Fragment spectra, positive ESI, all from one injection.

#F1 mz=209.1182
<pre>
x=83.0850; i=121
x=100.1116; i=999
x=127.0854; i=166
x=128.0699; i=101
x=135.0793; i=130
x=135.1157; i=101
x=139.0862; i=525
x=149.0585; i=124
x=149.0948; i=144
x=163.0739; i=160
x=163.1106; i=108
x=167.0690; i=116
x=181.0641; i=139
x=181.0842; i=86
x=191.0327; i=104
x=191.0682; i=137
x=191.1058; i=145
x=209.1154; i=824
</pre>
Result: Low-mass fragments fit 83.0850 C6H11+. No confident formula. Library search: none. Eluted at 0.4 min.

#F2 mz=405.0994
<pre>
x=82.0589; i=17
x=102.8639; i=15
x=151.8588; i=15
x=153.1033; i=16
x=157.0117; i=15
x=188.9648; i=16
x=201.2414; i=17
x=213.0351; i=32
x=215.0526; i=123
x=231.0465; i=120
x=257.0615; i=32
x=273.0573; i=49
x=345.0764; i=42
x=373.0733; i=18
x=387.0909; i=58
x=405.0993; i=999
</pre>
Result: Best ion formula, uncertain: C14H22NaO12+. Eluted at 0.9 min.
Annotated peaks: 157.0117: C6H5O5+; 215.0526: C7H12NaO6+; 231.0465: C7H12NaO7+; 257.0615: C9H14NaO7+; 273.0573: C9H14NaO8+; 373.0733: C13H18NaO11+ loss of CH4O; 405.0993: C14H22NaO12+ precursor

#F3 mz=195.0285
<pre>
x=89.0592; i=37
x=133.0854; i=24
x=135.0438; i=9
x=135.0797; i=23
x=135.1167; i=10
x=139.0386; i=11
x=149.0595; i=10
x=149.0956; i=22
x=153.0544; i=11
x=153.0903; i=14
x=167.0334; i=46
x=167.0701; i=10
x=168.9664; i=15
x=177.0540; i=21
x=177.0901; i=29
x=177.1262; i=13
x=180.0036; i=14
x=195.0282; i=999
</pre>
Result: Best ion formula, uncertain: C9H7O5+. This spectrum alone may not be enough to confirm it. Eluted at 0.9 min.

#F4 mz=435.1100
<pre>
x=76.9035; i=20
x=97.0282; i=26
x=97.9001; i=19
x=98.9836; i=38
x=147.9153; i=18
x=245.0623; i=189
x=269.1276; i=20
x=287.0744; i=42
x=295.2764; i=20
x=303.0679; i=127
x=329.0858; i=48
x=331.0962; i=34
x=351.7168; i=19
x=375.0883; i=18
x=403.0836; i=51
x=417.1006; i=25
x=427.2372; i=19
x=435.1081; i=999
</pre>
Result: Likely formula C15H24O13 ([M+Na]+, ion C15H24NaO13+). Eluted at 0.9 min.
Annotated peaks: 97.0282: C5H5O2+; 245.0623: C8H14NaO7+; 287.0744: C12H15O8+; 303.0679: C10H16NaO9+; 329.0858: C14H17O9+; 375.0883: C13H20NaO11+ loss of C2H4O2; 403.0836: C14H20NaO12+ loss of CH4O; 435.1081: C15H24NaO13+ precursor

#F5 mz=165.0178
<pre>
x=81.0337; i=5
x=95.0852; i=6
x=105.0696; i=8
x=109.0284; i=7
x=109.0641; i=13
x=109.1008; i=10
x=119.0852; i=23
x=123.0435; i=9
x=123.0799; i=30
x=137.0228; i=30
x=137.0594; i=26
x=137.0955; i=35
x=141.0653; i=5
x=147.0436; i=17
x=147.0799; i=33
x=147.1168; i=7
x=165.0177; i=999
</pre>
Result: Neutral losses: CO to 137.0228. Low-mass fragments fit 109.0284 C6H5O2+. No confident formula. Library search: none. Eluted at 1.0 min.

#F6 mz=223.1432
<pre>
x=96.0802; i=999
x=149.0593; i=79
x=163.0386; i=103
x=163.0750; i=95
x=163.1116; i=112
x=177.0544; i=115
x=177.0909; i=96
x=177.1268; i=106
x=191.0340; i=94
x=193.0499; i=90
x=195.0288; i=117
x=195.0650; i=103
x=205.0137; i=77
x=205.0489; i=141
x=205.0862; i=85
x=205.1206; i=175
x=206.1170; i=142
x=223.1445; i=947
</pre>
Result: Best ion formula, uncertain: C12H19N2O2+. Eluted at 1.6 min.
Annotated peaks: 96.0802: C6H10N+; 149.0593: C9H9O2+ loss of C3H10N2; 163.0750: C10H11O2+ loss of C2H8N2; 163.1116: C11H15O+ loss of CH4N2O; 177.0909: C11H13O2+ loss of CH6N2; 206.1170: C12H16NO2+ loss of NH3; 223.1445: C12H19N2O2+ precursor

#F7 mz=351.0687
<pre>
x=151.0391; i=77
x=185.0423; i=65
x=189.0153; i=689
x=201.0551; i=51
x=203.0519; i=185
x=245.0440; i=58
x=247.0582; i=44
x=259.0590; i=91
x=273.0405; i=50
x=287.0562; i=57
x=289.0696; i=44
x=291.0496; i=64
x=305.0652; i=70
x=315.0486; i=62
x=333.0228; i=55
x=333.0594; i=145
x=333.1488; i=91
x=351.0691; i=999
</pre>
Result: Neutral losses: C6H10O5 to 189.0153. Tentative formulas, best first: C15H12N4NaO5+ (score 0.08, explains 53%). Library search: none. Eluted at 2.2 min.

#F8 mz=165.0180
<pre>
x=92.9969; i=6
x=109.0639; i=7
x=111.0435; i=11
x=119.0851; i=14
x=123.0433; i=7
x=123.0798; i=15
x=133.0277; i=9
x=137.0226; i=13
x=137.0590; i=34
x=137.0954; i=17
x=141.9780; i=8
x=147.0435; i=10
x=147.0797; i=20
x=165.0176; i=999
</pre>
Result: Neutral losses: CO to 137.0226. No confident formula. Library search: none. Eluted at 2.4 min.

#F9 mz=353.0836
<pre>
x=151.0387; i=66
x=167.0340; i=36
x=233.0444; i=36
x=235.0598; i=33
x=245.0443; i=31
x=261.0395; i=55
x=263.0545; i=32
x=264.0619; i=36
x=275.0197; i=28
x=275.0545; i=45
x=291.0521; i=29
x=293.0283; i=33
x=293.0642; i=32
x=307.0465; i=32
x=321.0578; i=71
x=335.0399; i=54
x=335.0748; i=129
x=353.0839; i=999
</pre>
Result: Neutral losses: CH4O to 321.0578. Tentative formulas, best first: C10H18N4O8P+ (score 0.09, explains 63%). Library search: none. Eluted at 2.4 min.

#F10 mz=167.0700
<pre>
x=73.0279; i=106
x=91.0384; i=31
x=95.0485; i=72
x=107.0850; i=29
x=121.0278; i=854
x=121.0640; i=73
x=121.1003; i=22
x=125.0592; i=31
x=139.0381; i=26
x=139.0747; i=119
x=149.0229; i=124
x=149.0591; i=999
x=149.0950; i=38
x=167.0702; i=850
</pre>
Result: [M+H]+ of C9H10O3, probably 3-hydroxy-1-(4-hydroxyphenyl)propan-1-one, O=C(CCO)c1ccc(O)cc1. Eluted at 2.7 min.
Annotated peaks: 73.0279: C3H5O2+ loss of C6H6O; 95.0485: C6H7O+ loss of C3H4O2; 121.0278: C7H5O2+ loss of C2H6O; 121.0640: C8H9O+ loss of CH2O2; 139.0747: C8H11O2+ loss of CO; 149.0591: C9H9O2+ loss of H2O; 167.0702: C9H11O3+ precursor
Structure candidates for C9H10O3 [M+H]+, most likely first: 0.79 3-hydroxy-1-(4-hydroxyphenyl)propan-1-one, O=C(CCO)c1ccc(O)cc1; 0.07 1-(furan-2-yl)-5-hydroxypent-1-en-3-one, O=C(C=Cc1ccco1)CCO; 0.14 not listed

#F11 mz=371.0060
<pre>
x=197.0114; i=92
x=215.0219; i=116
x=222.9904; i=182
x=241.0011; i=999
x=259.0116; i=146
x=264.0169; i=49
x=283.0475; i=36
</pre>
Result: Reads as metal adduct ion. Eluted at 2.7 min.

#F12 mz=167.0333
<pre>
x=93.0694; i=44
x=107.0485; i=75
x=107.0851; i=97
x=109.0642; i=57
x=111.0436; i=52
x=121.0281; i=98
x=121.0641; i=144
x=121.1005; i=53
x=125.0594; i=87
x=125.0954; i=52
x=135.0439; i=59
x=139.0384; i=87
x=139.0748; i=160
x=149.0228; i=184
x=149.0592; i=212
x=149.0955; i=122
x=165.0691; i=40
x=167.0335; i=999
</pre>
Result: Likely formula C8H6O4 ([M+H]+, ion C8H7O4+). Eluted at 2.8 min.

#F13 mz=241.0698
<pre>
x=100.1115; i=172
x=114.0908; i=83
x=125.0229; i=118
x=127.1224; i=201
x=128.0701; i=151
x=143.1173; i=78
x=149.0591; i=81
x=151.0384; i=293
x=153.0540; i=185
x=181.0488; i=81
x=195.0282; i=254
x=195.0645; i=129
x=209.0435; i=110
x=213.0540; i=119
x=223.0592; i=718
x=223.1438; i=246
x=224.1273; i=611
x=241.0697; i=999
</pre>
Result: Best ion formula, uncertain: C11H13O6+. Eluted at 3.0 min.
Annotated peaks: 125.0229: C6H5O3+; 149.0591: C9H9O2+ loss of C2H4O4; 151.0384: C8H7O3+ loss of C3H6O3; 153.0540: C8H9O3+ loss of C3H4O3; 181.0488: C9H9O4+ loss of C2H4O2; 195.0282: C9H7O5+ loss of C2H6O; 195.0645: C10H11O4+ loss of CH2O2; 209.0435: C10H9O5+ loss of CH4O; 223.0592: C11H11O5+ loss of H2O; 241.0697: C11H13O6+ precursor

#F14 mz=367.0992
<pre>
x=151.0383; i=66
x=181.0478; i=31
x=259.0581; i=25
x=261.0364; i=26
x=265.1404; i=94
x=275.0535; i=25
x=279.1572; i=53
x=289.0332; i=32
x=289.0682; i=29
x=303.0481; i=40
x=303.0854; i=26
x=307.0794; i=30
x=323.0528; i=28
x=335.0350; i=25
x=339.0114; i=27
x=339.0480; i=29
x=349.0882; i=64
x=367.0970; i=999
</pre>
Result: Best ion formula, uncertain: C15H20NaO9+. Eluted at 3.2 min.
Annotated peaks: 151.0383: C8H7O3+; 259.0581: C14H11O5+; 261.0364: C11H10NaO6+; 275.0535: C14H11O6+ loss of CH9NaO3; 307.0794: C15H15O7+ loss of H5NaO2; 349.0882: C15H18NaO8+ loss of H2O; 367.0970: C15H20NaO9+ precursor

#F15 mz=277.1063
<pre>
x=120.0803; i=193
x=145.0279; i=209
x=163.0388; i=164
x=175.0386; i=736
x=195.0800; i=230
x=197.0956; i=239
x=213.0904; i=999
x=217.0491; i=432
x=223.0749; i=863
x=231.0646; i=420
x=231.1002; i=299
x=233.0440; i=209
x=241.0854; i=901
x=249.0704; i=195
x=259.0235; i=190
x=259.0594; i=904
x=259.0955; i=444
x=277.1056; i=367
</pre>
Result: Neutral losses: H2O to 259.0955, 2 H2O to 241.0854, 3 H2O to 223.0749, CH2O2 + H2O to 213.0904. Low-mass fragments fit 120.0803 C8H10N+. No confident formula. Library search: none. Eluted at 3.4 min.

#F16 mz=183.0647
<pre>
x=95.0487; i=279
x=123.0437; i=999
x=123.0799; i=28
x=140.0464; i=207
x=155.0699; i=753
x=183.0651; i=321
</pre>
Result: [M+H]+ of C9H10O4, probably Syringaldehyde, COc1cc(C=O)cc(OC)c1O. Likely class: Phenols. Eluted at 3.9 min.
Annotated peaks: 95.0487: C6H7O+ loss of C3H4O3; 123.0437: C7H7O2+ loss of C2H4O2; 140.0464: C7H8O3+•; 155.0699: C8H11O3+ loss of CO; 183.0651: C9H11O4+ precursor
Structure candidates for C9H10O4 [M+H]+, most likely first: 0.71 Syringaldehyde, COc1cc(C=O)cc(OC)c1O; 0.29 not listed

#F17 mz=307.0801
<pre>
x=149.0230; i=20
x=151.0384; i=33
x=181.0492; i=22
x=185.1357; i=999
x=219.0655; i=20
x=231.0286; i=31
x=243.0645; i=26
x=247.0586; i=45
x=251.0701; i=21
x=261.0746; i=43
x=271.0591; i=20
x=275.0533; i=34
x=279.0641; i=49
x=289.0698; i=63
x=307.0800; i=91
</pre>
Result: The ion is C15H15O7+. This ion alone may not settle the call. Eluted at 4.4 min.

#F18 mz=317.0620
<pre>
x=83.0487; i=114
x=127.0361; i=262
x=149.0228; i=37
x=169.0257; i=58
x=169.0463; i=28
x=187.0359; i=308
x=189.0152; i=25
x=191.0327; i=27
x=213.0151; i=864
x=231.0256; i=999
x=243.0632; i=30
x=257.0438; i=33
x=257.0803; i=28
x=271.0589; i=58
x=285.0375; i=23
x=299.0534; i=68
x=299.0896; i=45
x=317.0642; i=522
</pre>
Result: Tentative formulas, best first: C14H14NaO7+ (score 0.59, explains 75%). If right, neutral C14H14O7, [M+Na]+. Under C14H14NaO7+: fragment formulas: 231.0256 C10H8NaO5+, 213.0151 C10H6NaO4+, 187.0359 C9H8NaO3+, 169.0257 C9H6NaO2+, 127.0361 C4H8NaO3+, 83.0487 C5H7O+. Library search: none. Eluted at 4.4 min.

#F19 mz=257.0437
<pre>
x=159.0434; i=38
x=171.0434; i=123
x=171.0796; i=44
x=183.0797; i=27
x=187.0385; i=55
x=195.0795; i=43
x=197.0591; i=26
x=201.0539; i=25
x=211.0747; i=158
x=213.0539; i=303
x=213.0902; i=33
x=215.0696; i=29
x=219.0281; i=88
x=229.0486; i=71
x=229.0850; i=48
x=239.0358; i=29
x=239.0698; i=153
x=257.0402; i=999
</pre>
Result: Neutral losses: CO to 229.0486, CO2 to 213.0539, C3H2O3 to 171.0434. No confident formula. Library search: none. Eluted at 4.7 min.

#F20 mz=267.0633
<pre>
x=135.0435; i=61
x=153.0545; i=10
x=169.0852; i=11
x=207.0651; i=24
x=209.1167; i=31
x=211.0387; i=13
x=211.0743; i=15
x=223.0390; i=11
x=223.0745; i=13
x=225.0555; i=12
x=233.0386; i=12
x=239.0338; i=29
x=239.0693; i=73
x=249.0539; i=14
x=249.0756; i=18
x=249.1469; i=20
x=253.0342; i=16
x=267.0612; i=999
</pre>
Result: Neutral losses: CO to 239.0693, CO2 to 223.0745. Low-mass fragments fit 153.0545 C8H9O3+. No confident formula. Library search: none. Eluted at 4.9 min.

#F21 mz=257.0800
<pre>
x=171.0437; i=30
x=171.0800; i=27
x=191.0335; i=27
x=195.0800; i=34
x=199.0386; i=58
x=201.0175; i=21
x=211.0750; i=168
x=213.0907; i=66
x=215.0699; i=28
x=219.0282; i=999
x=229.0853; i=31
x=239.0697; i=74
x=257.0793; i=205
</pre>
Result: Best ion formula, uncertain: C15H13O4+. Some main peaks are unassigned, so the spectrum may be mixed. Eluted at 5.2 min.

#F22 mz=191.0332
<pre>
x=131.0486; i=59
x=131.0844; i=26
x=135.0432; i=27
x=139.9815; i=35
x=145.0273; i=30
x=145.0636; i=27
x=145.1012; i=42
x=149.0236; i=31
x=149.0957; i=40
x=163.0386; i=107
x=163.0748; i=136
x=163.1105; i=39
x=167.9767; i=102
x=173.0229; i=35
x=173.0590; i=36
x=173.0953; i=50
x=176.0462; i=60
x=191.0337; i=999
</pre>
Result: Likely formula C10H6O4 ([M+H]+, ion C10H7O4+). Eluted at 5.3 min.

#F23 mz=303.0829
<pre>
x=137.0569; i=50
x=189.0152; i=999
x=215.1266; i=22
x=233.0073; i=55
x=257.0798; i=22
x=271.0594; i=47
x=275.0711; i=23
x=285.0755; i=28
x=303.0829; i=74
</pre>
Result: Likely formula C14H16O6 ([M+Na]+, ion C14H16NaO6+). This ion alone may not settle the call. Eluted at 5.3 min.
Annotated peaks: 137.0569: C6H10NaO2+; 189.0152: C8H6NaO4+; 303.0829: C14H16NaO6+ precursor

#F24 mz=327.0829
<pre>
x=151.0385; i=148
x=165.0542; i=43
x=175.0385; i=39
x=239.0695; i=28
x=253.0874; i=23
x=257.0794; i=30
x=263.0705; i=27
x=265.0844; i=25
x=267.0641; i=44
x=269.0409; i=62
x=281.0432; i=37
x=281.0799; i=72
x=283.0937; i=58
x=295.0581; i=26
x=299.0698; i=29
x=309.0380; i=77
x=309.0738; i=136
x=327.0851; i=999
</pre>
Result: Neutral losses: CO2 to 283.0937. No confident formula. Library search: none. Eluted at 5.3 min.

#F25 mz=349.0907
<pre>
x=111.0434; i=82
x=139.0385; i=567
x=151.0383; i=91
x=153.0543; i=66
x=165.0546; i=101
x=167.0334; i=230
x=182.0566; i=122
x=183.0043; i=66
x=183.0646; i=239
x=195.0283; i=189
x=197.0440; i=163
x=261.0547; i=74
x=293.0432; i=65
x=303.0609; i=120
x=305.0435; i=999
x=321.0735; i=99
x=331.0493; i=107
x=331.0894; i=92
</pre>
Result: Low-mass fragments fit 153.0543 C8H9O3+, 139.0385 C7H7O3+, 111.0434 C6H7O2+. No confident formula. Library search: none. Eluted at 5.4 min.

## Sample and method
Source given for the study: environmental samples
Acquired on: LTQ Orbitrap Elite
Sample: setting: coastal air; latitude and longitude as deposited: 32.87 N, 117.25 W; material: aerosol; method: LC-MS/MS positive mode, LTQ Orbitrap Elite
Project: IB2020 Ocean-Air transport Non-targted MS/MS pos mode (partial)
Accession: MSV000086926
